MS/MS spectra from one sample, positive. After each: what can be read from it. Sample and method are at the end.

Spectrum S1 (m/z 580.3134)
(136.0753;38) [C8H10NO+]
(159.0908;52) [C10H11N2+]
(187.0827;13) [C6H11N4O3+]
(191.0811;100) [C10H11N2O2+]
(192.0835;13)
(231.1716;16) [C14H21N3+•]
(322.1546;78) [C19H20N3O2+]
(323.1588;18)
(350.1494;58) [C20H20N3O3+]
(351.1514;18)
Result: Best ion formula, uncertain: C31H42N5O6+. (p = 0.70). It comes off at 4.5 min.

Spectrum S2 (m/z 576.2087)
(119.0858;20) [C9H11+]
(133.1008;16) [C10H13+]
(146.0594;26) [C9H8NO+]
(147.0808;24) [C10H11O+]
(161.0970;52)
(179.1069;12) [C11H15O2+]
(189.0895;10)
(207.1012;100) [C12H15O3+]
(208.1021;11)
(351.1437;11) [C18H23O7+]
Result: Best ion formula, uncertain: C28H34NO12+. (p = 0.87). It comes off at 4.5 min.
Chance of each structure for C28H35NO13 [M+H-H2O]+: CC(=CC=CCC(C)C(O)CC(=O)O)C(=O)OCC1OC(OC2(C(=O)O)CC(=O)Nc3ccccc32)C(O)C(O)C1O (0.30); something else (0.70)

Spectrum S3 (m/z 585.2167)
(185.0405;5)
(371.0959;5)
(389.1070;9) [C16H21O11+]
(433.0967;8)
(439.1953;5)
(479.2129;4) [C21H35O12+]
(541.2254;41) [C24H38NaO12+ (CO2 lost)]
(542.2311;12)
(583.2725;7)
(585.2155;100) [C25H38NaO14+ precursor]
Result: Likely formula C25H38O14 ([M+Na]+, ion C25H38NaO14+). (p = 0.73). It comes off at 4.6 min.

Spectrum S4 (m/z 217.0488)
(118.0406;7)
(131.0467;4)
(146.0366;9)
(174.0296;26)
(202.0264;100) [C11H6O4+•]
(203.0294;8)
(217.0499;19) [C12H9O4+ precursor]
Result: [M+H]+ of C12H8O4; probably Bergapten, COc1c2ccoc2cc2oc(=O)ccc12 or a near isomer. Class: Coumarins and derivatives. (p = 0.75). It comes off at 5.2 min.
Chance of each structure for C12H8O4 [M+H]+: Bergapten, COc1c2ccoc2cc2oc(=O)ccc12 (0.46); methoxsalen, COc1c2occc2cc2ccc(=O)oc12 (0.06); 4-methoxyfuro[2,3-f]chromen-7-one, COc1cc2oc(=O)ccc2c2occc12 (0.06); something else (0.42)

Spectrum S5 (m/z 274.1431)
(109.0992;6)
(124.0759;19) [C7H10NO+]
(135.0432;100) [C8H7O2+]
(136.0495;6)
(151.1507;13)
(161.0583;6) [C10H9O2+]
(195.1369;28)
(196.1402;6)
(201.0572;9)
(274.1424;24) [C16H20NO3+ precursor]
Result: [M+H]+ of C16H19NO3; best candidate, uncertain: Piperamide-C5:1, O=C(C=CCCc1ccc2c(c1)OCO2)N1CCCC1. Class: Benzodioxoles. (p = 0.67). It comes off at 5.5 min.
Chance of each structure for C16H19NO3 [M+H]+: Piperamide-C5:1, O=C(C=CCCc1ccc2c(c1)OCO2)N1CCCC1 (0.67); something else (0.33)

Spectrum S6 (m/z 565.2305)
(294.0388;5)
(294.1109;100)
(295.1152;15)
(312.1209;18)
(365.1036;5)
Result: Best ion formula, uncertain: C32H34N2NaO6+. (p = 0.88). It comes off at 5.6 min.

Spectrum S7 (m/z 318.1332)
(131.0481;7) [C9H7O+]
(135.0423;11)
(149.0227;47) [C8H5O3+]
(159.0435;6) [C10H7O2+]
(175.0379;7) [C10H7O3+]
(177.0548;22) [C10H9O3+]
(201.0545;32) [C12H9O3+]
(205.0496;100) [C11H9O4+]
(206.0561;8)
(272.1284;18) [C16H18NO3+ (CH2O2 lost)]
Result: [M+H]+ of C17H19NO5; best candidate, uncertain: Piperodione, O=C(CCC(=O)c1ccc2c(c1)OCO2)C(=O)N1CCCCC1. (p = 0.56). It comes off at 5.6 min.
Chance of each structure for C17H19NO5 [M+H]+: Piperodione, O=C(CCC(=O)c1ccc2c(c1)OCO2)C(=O)N1CCCCC1 (0.56); CC(C)C(NC(=O)C=CC=Cc1ccc2c(c1)OCO2)C(=O)O (0.03); something else (0.41)

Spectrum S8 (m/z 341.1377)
(133.0649;8) [C9H9O+]
(147.0448;8)
(153.0179;100) [C7H5O4+]
(154.0218;7)
(159.0447;11)
(173.0587;8) [C11H9O2+]
(215.1076;6)
(267.0640;24) [C16H11O4+ (C4H10O lost)]
(268.0673;8)
(341.1379;6) [C20H21O5+ precursor]
Result: [M+H]+ of C20H20O5; probably CC(C)=CCc1cc(C2CC(=O)c3c(O)cc(O)cc3O2)ccc1O or a near isomer. (p = 0.75). It comes off at 6.3 min.
Chance of each structure for C20H20O5 [M+H]+: CC(C)=CCc1cc(C2CC(=O)c3c(O)cc(O)cc3O2)ccc1O (0.15); something else (0.85)

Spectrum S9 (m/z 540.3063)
(104.1065;21) [C5H14NO+]
(146.9803;12)
(335.2578;10) [C21H35O3+]
(336.2556;4)
(481.2326;100) [C23H39NaO7P+ (C3H9N lost)]
(482.2368;27)
(483.2352;5)
(540.3094;17) [C26H48NNaO7P+ precursor]
Result: Likely formula C26H48NO7P ([M+Na]+, ion C26H48NNaO7P+). Class: Glycerophospholipids. (p = 0.96). It comes off at 6.5 min.

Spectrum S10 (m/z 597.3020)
(95.0854;5) [C7H11+]
(121.1032;8)
(133.1010;5) [C10H13+]
(155.0109;15) [C3H8O5P+]
(173.0202;7) [C3H10O6P+]
(261.0348;10)
(263.2369;8) [C18H31O+]
(286.1423;8)
(337.2731;100) [C21H37O3+]
(338.2779;25)
Result: A weak lead: LPI 18:2, C27H49O12P, [M+H]+. (p = 0.66). It comes off at 6.6 min.

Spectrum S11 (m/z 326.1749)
(98.0590;66) [C5H8NO+]
(103.0545;24) [C8H7+]
(131.0491;100) [C9H7O+]
(132.0541;8)
(150.0907;34) [C9H12NO+]
(151.0946;9)
(161.0585;24) [C10H9O2+]
(164.1032;8)
(165.1143;64) [C10H15NO+•]
(326.1723;17) [C20H24NO3+ precursor]
Result: [M+H]+ of C20H23NO3; best candidate, uncertain: O=C(C=CC=CCCC=Cc1ccc2c(c1)OCO2)N1CCCC1. Class: Benzodioxoles. (p = 0.70). It comes off at 6.6 min.
Chance of each structure for C20H23NO3 [M+H]+: O=C(C=CC=CCCC=Cc1ccc2c(c1)OCO2)N1CCCC1 (0.70); something else (0.30)

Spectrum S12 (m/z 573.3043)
(98.9837;4) [H4O4P+]
(112.0749;11)
(155.0094;14) [C3H8O5P+]
(201.0531;8) [C12H9O3+]
(239.2360;5) [C16H31O+]
(286.1457;7)
(313.2739;100) [C19H37O3+]
(314.2765;15)
(444.1791;6)
(571.2817;6)
Result: Likely the lipid LPI 16:0 (C25H49O12P, [M+H]+). (p = 0.87). It comes off at 6.8 min.

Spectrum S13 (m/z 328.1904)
(103.0543;26) [C8H7+]
(131.0488;100) [C9H7O+]
(132.0514;9)
(135.0454;11)
(152.1082;8)
(161.0605;42)
(167.1313;11)
(187.0726;4)
(190.9634;3)
(328.1928;4) [C20H26NO3+ precursor]
Result: The ion is C20H26NO3+. Class: Benzodioxoles. A better scan would help confirm this. (p = 0.98). It comes off at 6.8 min.

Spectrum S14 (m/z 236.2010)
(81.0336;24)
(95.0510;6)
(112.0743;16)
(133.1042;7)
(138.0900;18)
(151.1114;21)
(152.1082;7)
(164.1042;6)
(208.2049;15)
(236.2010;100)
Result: Losses from the precursor: CO to 208.2049. Small ions: 81.0336 C5H5O+. It comes off at 7.1 min.

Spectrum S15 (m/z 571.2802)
(192.1024;29) [C11H14NO2+]
(201.0553;28) [C12H9O3+]
(310.1444;30) [C19H20NO3+]
(336.1582;24) [C21H22NO3+]
(338.1401;34) [C23H18N2O+•]
(373.1076;30) [C23H17O5+]
(401.1036;21)
(458.1968;25) [C28H28NO5+]
(486.1905;100) [C29H28NO6+ (C5H11N lost)]
(487.1928;32)
Result: Tentatively O=C(C1C=CC(c2ccc3c(c2)OCO3)C(C=Cc2ccc3c(c2)OCO3)C1C(=O)N1CCCCC1)N1CCCCC1 or a related isomer (C34H38N2O6, [M+H]+). Class: Benzodioxoles. (p = 0.51). It comes off at 7.2 min.
Chance of each structure for C34H38N2O6 [M+H]+: O=C(C1C=CC(c2ccc3c(c2)OCO3)C(C=Cc2ccc3c(c2)OCO3)C1C(=O)N1CCCCC1)N1CCCCC1 (0.29); O=C(C1C=CC(c2ccc3c(c2)OCO3)C(C(=O)N2CCCCC2)C1C=Cc1ccc2c(c1)OCO2)N1CCCCC1 (0.13); Pipercyclobutanamide A(rel), O=C(C=CC1C(C=Cc2ccc3c(c2)OCO3)C(C(=O)N2CCCCC2)C1c1ccc2c(c1)OCO2)N1CCCCC1 (0.05); O=C(C=CC1C(c2ccc3c(c2)OCO3)C=CC(C(=O)N2CCCCC2)C1c1ccc2c(c1)OCO2)N1CCCCC1 (0.05); O=C(C1C(C=Cc2ccc3c(c2)OCO3)C(C=Cc2ccc3c(c2)OCO3)C1C(=O)N1CCCCC1)N1CCCCC1 (0.03); something else (0.45)

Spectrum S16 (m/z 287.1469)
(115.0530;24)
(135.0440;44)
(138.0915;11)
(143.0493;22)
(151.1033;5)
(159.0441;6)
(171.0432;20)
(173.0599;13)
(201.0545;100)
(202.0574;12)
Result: [M+H]+ of C17H19NO3; best candidate, uncertain: Piperine, O=C(C=CC=Cc1ccc2c(c1)OCO2)N1CCCCC1. What was isolated is the M+1 isotope of that ion. (p = 0.58). It comes off at 8.4 min.

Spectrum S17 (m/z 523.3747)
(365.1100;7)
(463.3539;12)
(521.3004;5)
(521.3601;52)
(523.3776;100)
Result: The ion is C32H52NaO4+. It comes off at 9.3 min.

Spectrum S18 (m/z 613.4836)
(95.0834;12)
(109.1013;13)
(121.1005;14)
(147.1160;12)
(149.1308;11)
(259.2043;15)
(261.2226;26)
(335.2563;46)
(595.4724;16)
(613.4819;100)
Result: Losses from the precursor: H2O to 595.4724. Small ions: 147.1160 C11H15+, 121.1005 C9H13+, 109.1013 C8H13+. It comes off at 9.6 min.

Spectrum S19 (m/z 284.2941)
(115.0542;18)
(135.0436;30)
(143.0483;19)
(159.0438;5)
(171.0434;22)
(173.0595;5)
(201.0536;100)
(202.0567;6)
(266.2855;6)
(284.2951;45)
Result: The ion is C18H38NO+. A better scan would help confirm this. Much of the strong signal is not assigned to this ion. It comes off at 9.8 min.

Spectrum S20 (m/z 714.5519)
(250.2514;9) [C17H32N+]
(262.2529;100) [C18H32N+]
(263.2547;18)
(280.2635;13) [C18H34NO+]
(504.4792;9) [C33H62NO2+]
(516.4780;28) [C34H62NO2+]
(517.4803;9)
(534.4888;22) [C34H64NO3+]
(535.4875;6) [C38H63O+]
(696.5421;10) [C40H74NO8+ (H2O lost)]
Result: A weak lead: HexCer 34:2;O3, C40H75NO9, [M+H]+. (p = 0.53). It comes off at 9.9 min.

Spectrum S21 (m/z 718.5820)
(266.2856;15)
(272.2589;12) [C16H34NO2+]
(284.2944;26) [C18H38NO+]
(285.2999;7)
(520.5042;6)
(538.5206;100) [C34H68NO3+]
(539.5231;37)
(540.5260;6)
(556.5269;26) [C34H70NO4+]
(557.5349;15)
Result: A weak lead: HexCer 34:0;O3, C40H79NO9, [M+H]+. (p = 0.56). It comes off at 10.5 min.

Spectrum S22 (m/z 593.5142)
(95.0857;8) [C7H11+]
(109.1021;8)
(245.2247;8) [C18H29+]
(263.2363;13) [C18H31O+]
(313.2739;100) [C19H37O3+]
(314.2774;19)
(337.2738;73) [C21H37O3+]
(338.2773;18)
(575.5024;24) [C37H67O4+ (H2O lost)]
(576.5073;14) [C37H68O4+•]
Result: Best ion formula, uncertain: C37H69O5+. It comes off at 10.6 min.

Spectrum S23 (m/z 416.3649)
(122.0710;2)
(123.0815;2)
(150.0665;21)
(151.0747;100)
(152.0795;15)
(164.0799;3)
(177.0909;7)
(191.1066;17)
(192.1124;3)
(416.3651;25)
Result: Tentative formulas, best first: C24H51NO2P+ (score 0.14, explains 57%). It comes off at 10.8 min.

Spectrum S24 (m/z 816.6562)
(262.2527;24) [C18H32N+]
(280.2635;40) [C18H34NO+]
(281.2668;9)
(298.2736;18) [C18H36NO2+]
(356.3545;11)
(618.5849;20)
(636.5923;100) [C40H78NO4+]
(637.5977;42)
(654.6028;54) [C40H80NO5+]
(655.6101;23)
Result: A weak lead: HexCer 40:1;O4, C46H89NO10, [M+H]+. (p = 0.67). It comes off at 11.3 min.

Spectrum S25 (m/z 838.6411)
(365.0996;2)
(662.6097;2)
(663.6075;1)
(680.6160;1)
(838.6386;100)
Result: The ion is C46H89NNaO10+. This ion alone may not settle the call. It comes off at 11.3 min.

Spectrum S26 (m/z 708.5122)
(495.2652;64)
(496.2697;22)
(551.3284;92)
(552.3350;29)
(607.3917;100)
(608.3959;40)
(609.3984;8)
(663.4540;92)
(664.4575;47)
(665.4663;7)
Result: Tentative formulas, best first: C44H71NO4P+ (score 0.08, explains 83%). Losses from the precursor: C2H7N to 663.4540. It comes off at 11.8 min.

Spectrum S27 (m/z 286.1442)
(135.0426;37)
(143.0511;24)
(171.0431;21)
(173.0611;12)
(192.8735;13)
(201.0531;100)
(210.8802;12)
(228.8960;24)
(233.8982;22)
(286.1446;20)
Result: Best ion formula, uncertain: C17H20NO3+. A better scan would help confirm this. It comes off at 11.8 min.

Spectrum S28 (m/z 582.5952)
(281.2953;25) [C18H37N2+]
(282.2798;100) [C18H36NO+]
(283.2823;24)
(299.3047;48) [C18H39N2O+]
(300.3077;19)
(310.3043;5)
(537.5306;22)
(538.5262;7)
Result: [M+NH4]+ of C36H72N2O2; probably N-[2-(hexadecanoylamino)ethyl]octadecanamide, CCCCCCCCCCCCCCCCCC(=O)NCCNC(=O)CCCCCCCCCCCCCCC or a near isomer. (p = 0.71). It comes off at 12.0 min.
Chance of each structure for C36H72N2O2 [M+NH4]+: N-[2-(hexadecanoylamino)ethyl]octadecanamide, CCCCCCCCCCCCCCCCCC(=O)NCCNC(=O)CCCCCCCCCCCCCCC (0.71); something else (0.29)

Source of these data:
Source given for the study: food metagenome
MS platform: maXis
Preparation in this study: Standard ethanol extraction; C18 reversed-phase UHPLC on a Bruker maXis Impact, positive-mode LC-MS/MS.
Extract: ethanol
Material: homemade fig jam
Method: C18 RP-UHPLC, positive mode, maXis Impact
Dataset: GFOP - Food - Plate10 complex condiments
